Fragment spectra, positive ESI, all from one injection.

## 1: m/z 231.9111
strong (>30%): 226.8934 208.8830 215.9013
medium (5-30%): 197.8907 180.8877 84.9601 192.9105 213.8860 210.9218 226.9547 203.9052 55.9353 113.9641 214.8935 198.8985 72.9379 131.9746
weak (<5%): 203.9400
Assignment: Reads as inorganic or metal-containing ion. RT = 61 s

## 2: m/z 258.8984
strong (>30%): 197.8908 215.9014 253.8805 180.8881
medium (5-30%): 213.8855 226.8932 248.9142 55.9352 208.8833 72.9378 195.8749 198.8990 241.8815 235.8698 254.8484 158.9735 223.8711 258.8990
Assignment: Reads as inorganic or metal-containing ion. RT = 61 s

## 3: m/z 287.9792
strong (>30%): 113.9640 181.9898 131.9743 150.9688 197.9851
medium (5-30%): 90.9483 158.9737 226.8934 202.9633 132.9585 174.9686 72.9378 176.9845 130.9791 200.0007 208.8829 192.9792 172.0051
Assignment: Reads as inorganic or metal-containing ion. RT = 65 s

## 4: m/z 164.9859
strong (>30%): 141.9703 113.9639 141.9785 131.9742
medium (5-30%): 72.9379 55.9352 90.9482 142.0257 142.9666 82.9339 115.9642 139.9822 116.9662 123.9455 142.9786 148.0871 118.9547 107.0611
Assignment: Reads as inorganic or metal-containing ion. RT = 66 s

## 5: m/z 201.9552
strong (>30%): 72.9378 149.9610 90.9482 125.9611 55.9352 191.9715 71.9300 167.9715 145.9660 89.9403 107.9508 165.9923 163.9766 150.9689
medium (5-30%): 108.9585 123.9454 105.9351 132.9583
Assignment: Reads as inorganic or metal-containing ion. RT = 66 s

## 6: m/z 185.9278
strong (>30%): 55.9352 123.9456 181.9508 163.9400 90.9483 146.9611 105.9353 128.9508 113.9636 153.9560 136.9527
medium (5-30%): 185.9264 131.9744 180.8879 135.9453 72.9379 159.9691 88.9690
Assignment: Reads as inorganic or metal-containing ion. RT = 75 s

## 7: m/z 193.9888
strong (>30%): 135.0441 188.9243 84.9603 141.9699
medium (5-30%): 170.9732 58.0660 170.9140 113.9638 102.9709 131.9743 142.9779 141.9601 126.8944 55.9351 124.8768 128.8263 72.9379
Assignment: Reads as inorganic or metal-containing ion. RT = 77 s

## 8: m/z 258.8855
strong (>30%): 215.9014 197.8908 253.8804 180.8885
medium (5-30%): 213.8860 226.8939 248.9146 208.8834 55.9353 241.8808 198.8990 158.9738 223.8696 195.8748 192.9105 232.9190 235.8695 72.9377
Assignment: Reads as inorganic or metal-containing ion. RT = 86 s

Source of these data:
Organism listed for the study: Rattus norvegicus
MS platform: Q Exactive
Preparation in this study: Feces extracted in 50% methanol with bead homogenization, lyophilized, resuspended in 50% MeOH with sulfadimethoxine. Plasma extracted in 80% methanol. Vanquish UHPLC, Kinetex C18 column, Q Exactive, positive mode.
Method: wash method
Project: ONR Primary - Stool and Plasma
Repository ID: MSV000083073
